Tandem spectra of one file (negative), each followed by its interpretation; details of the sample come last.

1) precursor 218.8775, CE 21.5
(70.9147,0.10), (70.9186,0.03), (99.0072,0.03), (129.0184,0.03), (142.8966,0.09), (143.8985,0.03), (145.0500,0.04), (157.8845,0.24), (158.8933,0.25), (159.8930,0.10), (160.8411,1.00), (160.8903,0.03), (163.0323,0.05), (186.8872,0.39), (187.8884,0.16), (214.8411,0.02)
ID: Reads as inorganic or metal-containing ion. The spectrum may be mixed. It comes off at 1836 s.

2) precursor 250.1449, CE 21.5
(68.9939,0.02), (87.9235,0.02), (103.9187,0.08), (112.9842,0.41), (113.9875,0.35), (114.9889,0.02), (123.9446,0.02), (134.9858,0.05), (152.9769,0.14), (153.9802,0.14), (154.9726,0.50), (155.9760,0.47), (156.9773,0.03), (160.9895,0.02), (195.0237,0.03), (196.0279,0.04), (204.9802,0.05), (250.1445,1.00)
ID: Reads as inorganic or metal-containing ion. The spectrum may be mixed. It comes off at 1833 s.

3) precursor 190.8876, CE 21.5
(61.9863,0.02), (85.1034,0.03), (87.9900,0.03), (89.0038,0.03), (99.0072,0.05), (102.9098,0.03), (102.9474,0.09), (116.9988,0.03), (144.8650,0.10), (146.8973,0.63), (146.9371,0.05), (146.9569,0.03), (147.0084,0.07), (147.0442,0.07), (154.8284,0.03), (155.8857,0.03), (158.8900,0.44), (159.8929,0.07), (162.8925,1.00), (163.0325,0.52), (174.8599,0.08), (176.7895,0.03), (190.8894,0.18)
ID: Reads as inorganic or metal-containing ion. The spectrum may be mixed. It comes off at 1835 s.

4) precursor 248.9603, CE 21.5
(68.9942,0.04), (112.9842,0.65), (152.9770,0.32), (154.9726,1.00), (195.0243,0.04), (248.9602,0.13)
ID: Reads as inorganic or metal-containing ion. It comes off at 1835 s.

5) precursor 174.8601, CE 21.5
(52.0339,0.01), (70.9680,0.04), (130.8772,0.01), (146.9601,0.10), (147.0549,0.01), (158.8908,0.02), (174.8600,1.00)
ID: Reads as inorganic or metal-containing ion. It comes off at 1833 s.

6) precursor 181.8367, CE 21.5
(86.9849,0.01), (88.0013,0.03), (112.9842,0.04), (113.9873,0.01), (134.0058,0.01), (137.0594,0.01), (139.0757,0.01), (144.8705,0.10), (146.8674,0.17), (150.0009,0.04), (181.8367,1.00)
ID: Reads as inorganic or metal-containing ion. It comes off at 1834 s.

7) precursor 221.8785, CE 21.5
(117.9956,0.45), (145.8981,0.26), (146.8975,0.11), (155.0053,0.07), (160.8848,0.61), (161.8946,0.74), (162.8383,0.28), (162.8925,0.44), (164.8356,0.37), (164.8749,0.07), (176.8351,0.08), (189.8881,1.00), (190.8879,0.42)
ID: Reads as inorganic or metal-containing ion. It comes off at 1835 s.

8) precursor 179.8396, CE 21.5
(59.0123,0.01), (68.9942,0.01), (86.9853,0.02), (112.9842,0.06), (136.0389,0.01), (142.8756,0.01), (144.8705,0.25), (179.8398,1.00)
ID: Reads as inorganic or metal-containing ion. It comes off at 1835 s.

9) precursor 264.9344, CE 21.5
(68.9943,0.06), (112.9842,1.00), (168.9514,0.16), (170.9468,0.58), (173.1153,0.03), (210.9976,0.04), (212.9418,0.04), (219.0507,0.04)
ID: Reads as inorganic or metal-containing ion. It comes off at 1834 s.

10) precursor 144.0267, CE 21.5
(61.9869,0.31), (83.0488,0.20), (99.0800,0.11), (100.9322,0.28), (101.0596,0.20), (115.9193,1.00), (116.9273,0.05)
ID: Reads as inorganic or metal-containing ion. The spectrum may be mixed. It comes off at 1835 s.

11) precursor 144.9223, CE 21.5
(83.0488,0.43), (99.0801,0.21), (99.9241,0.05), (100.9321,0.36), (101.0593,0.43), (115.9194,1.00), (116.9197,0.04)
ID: Reads as inorganic or metal-containing ion. It comes off at 1834 s.

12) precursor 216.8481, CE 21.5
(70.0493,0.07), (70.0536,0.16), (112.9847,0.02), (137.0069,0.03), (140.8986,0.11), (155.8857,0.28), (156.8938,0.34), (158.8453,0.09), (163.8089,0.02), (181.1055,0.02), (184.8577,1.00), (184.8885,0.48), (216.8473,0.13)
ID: Reads as inorganic or metal-containing ion. The spectrum may be mixed. It comes off at 1833 s.

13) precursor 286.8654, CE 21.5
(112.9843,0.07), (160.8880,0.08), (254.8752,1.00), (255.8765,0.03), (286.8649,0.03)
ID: Reads as inorganic or metal-containing ion. A better scan would help confirm this. It comes off at 1834 s.

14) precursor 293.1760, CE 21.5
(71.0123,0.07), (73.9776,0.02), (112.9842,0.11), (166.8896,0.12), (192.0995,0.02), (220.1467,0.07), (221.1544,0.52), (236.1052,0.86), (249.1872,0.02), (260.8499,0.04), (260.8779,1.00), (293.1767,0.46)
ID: Likely formula C17H26O4 ([M-H]-, ion C17H25O4-). A better scan would help confirm this. The spectrum may be mixed. It comes off at 1833 s.
Assigned peaks: m/z 221.1544 C14H21O2- loss of C3H4O2; m/z 236.1052 C13H16O4-•; m/z 293.1767 C17H25O4- precursor

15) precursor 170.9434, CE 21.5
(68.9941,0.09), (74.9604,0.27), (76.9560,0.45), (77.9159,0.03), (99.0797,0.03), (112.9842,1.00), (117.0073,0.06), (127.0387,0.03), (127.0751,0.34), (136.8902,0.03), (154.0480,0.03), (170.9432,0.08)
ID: Reads as inorganic or metal-containing ion. The spectrum may be mixed. It comes off at 1836 s.

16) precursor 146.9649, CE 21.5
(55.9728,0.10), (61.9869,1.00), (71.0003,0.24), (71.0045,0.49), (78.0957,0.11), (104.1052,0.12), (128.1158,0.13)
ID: Reads as inorganic or metal-containing ion. It comes off at 1834 s.

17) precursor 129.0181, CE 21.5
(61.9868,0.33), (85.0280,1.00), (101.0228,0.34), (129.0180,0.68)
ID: Reads as inorganic or metal-containing ion. A better scan would help confirm this. The spectrum may be mixed. It comes off at 1833 s.

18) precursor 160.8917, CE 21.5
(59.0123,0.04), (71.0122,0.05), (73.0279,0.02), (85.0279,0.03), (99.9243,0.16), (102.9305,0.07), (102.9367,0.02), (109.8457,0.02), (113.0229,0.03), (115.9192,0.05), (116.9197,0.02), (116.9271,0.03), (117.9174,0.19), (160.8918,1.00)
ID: Reads as inorganic or metal-containing ion. The spectrum may be mixed. It comes off at 1834 s.

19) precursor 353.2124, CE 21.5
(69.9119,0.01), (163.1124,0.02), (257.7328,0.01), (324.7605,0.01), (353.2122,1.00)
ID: Tentative composition C23H29O3-. It comes off at 1836 s.

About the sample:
Organism: Solanum lycopersicum
Mass spectrometer: Thermo Q Exactive Plus Orbitrap
Run details: material: roots; method: C30 reversed phase, negative mode; extract: isopropanol/chloroform/methanol lipid extraction; strain: Moneymaker; treatment: control (no waterlogging); chromatography: Reversed phase; Thermo Accucore C30 (150 x 2.1mm,2.6um)
Title: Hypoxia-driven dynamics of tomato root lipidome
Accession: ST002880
